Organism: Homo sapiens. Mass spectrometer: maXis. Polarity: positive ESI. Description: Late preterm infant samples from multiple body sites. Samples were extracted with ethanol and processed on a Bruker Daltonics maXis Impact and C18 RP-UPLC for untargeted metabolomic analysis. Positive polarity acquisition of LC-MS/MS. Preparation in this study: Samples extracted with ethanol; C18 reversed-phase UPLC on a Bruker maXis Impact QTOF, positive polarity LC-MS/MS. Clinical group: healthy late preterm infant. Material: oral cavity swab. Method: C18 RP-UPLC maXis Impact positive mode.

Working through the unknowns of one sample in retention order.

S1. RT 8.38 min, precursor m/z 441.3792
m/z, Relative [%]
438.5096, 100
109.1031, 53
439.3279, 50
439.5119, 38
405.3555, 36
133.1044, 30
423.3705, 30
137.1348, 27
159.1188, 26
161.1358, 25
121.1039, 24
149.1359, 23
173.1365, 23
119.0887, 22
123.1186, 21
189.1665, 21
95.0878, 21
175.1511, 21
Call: Neutral losses: H2O to 423.3705, 2 H2O to 405.3555. Fragments with one fitting formula: 123.1186 C9H15+, 109.1031 C8H13+.

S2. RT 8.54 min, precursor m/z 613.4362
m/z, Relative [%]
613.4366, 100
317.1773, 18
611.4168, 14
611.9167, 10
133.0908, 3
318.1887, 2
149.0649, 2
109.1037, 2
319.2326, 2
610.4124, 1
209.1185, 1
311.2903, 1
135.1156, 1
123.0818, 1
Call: Best ion formula, uncertain: C32H62NaO9+. Another ion of the same compound would help confirm this.

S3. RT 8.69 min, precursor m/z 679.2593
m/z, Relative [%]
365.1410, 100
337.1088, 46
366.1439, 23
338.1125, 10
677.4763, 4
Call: Candidate ion formulas, none certain: C33H43O15+ (score 0.37, explains 85%).

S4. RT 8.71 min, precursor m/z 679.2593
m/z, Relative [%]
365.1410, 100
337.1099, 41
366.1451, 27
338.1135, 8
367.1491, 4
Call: Candidate ion formulas, none certain: C33H43O15+ (score 0.36, explains 84%).

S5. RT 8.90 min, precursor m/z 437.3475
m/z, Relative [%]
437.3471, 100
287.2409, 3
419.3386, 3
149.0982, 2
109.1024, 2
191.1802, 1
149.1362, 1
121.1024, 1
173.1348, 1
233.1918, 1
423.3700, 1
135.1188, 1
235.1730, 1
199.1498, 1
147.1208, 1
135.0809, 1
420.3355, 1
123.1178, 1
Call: Ion formula C30H45O2+; adduct and structure open. A better scan would help confirm this. Estimated probability 0.92.
Peak assignments: 109.1024 C8H13+; 121.1024 C9H13+; 123.1178 C9H15+; 135.0809 C9H11O+; 135.1188 C10H15+; 149.0982 C10H13O+; 173.1348 C13H17+; 191.1802 C14H23+; 199.1498 C15H19+; 233.1918 C16H25O+; 437.3471 C30H45O2+ (precursor)

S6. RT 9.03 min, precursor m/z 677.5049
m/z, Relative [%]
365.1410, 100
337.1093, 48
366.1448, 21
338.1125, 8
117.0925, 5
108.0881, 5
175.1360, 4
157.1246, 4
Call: Best ion formula, uncertain: C37H70N2NaO7+. A better scan would help confirm this.

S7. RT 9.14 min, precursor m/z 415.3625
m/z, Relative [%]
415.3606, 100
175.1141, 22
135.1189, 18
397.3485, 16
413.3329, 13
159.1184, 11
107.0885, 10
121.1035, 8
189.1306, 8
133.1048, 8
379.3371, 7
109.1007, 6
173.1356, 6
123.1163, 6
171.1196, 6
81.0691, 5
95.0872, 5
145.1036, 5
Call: Ion formula C28H47O2+; adduct and structure open. Class: Steroids and steroid derivatives. A better scan would help confirm this. Estimated probability 0.92.
Candidates for C28H46O2 [M+H]+, with the chance of each: CC(CCCC(C)(C)C)C1CCC2C3C(=O)C=C4CC(O)CCC4(C)C3CCC12C: 0.15; 24-methylenecholest-4-ene-3beta,6beta-diol, C=C(CCC(C)C1CCC2C3CC(O)C4=CC(O)CCC4(C)C3CCC12C)C(C)C: 0.10; 7-Ketocampesterol, CC(C)C(C)CCC(C)C1CCC2C3C(=O)C=C4CC(O)CCC4(C)C3CCC12C: 0.06; C=C(CCC(C)C1CCC2C3C(O)C(O)C4=CCCCC4(C)C3CCC12C)C(C)C: 0.05; CC(C)C(C)CCC(C)C1CCC2C3CC(=O)C4CCC(=O)CC4(C)C3CCC12C: 0.04; not listed: 0.60
Peak assignments: 81.0691 C6H9+; 95.0872 C7H11+; 109.1007 C8H13+; 123.1163 C9H15+; 135.1189 C10H15+; 159.1184 C12H15+; 175.1141 C12H15O+; 379.3371 C28H43+; 397.3485 C28H45O+; 415.3606 C28H47O2+ (precursor)

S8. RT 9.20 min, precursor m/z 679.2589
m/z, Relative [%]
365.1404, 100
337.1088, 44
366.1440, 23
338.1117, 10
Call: Candidate ion formulas, none certain: C33H43O15+ (score 0.40, explains 93%); C31H44NaO15+ (score 0.09, explains 93%).

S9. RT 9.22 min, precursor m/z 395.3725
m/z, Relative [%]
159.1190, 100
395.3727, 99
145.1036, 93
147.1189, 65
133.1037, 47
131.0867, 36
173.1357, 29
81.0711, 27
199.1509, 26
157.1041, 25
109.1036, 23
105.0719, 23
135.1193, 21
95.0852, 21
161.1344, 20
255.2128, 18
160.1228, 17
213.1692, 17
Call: Best ion formula, uncertain: C29H47+. A better scan would help confirm this.

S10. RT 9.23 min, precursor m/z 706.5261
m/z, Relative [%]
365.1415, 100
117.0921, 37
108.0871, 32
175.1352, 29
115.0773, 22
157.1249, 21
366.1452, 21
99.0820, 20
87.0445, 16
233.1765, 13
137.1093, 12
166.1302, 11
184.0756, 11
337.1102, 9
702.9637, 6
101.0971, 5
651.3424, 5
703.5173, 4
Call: Fragments with one fitting formula: 137.1093 C8H13N2+, 115.0773 C6H11O2+, 87.0445 C4H7O2+.

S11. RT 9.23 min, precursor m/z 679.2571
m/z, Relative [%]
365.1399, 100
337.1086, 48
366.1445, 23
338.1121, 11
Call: Candidate ion formulas, none certain: C33H43O15+ (score 0.27, explains 96%).

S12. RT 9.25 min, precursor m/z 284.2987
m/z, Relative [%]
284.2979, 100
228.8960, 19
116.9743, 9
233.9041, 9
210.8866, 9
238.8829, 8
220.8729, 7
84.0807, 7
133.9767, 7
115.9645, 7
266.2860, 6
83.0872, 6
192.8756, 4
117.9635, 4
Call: Likely inorganic or metal-containing ion. Estimated probability 0.80.

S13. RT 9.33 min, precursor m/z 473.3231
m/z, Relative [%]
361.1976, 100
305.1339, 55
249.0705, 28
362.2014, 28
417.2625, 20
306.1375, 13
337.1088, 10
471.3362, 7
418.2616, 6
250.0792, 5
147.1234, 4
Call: Likely formula C29H45O3P ([M+H]+, ion C29H46O3P+). Class: Benzene and substituted derivatives. A better scan would help confirm this. Estimated probability 0.87.
Candidates for C29H45O3P [M+H]+, with the chance of each: CC(C)(C)c1ccc(OP(C)(=O)Oc2ccc(C(C)(C)C)cc2C(C)(C)C)c(C(C)(C)C)c1: 0.22; bis(2,4-ditert-butylphenyl) methyl phosphite, COP(Oc1ccc(C(C)(C)C)cc1C(C)(C)C)Oc1ccc(C(C)(C)C)cc1C(C)(C)C: 0.12; Cc1cc(C(C)(C)C)c(OP(O)Oc2ccc(C(C)(C)C)cc2C(C)(C)C)c(C(C)(C)C)c1: 0.10; not listed: 0.56
Peak assignments: 305.1339 C17H22O3P+; 361.1976 C21H30O3P+

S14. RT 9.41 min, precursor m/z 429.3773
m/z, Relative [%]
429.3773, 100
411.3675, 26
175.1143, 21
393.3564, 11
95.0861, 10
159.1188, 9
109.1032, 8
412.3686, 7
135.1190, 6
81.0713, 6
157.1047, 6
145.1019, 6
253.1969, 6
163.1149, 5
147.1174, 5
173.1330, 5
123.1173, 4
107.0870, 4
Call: Tentatively CCC(CCC(C)C1CCC2C3C(=O)C=C4CC(O)CCC4(C)C3CCC12C)C(C)C or a related isomer (C29H48O2, [M+H]+). Class: Steroids and steroid derivatives. Estimated probability 0.51.
Candidates for C29H48O2 [M+H]+, with the chance of each: CCC(CCC(C)C1CCC2C3C(=O)C=C4CC(O)CCC4(C)C3CCC12C)C(C)C: 0.24; 6alpha-hydroxystigmast-4-en-3-one, CCC(CCC(C)C1CCC2C3CC(O)C4=CC(=O)CCC4(C)C3CCC12C)C(C)C: 0.10; CCC(CCC(C)C1CCC2C3C(C=O)=C4CC(O)CCC4(C)C3CCC12C)C(C)C: 0.05; not listed: 0.61
Peak assignments: 81.0713 C6H9+; 95.0861 C7H11+; 107.0870 C8H11+; 109.1032 C8H13+; 123.1173 C9H15+; 135.1190 C10H15+; 145.1019 C11H13+; 147.1174 C11H15+; 159.1188 C12H15+; 173.1330 C13H17+; 393.3564 C29H45+; 411.3675 C29H47O+; 429.3773 C29H49O2+ (precursor)

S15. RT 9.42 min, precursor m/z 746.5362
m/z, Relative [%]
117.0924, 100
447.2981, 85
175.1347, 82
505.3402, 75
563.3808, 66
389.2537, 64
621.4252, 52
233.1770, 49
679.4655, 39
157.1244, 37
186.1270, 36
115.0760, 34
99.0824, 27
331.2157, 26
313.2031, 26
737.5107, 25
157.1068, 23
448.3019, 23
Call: Fragments with one fitting formula: 157.1244 C9H17O2+, 99.0824 C6H11O+.
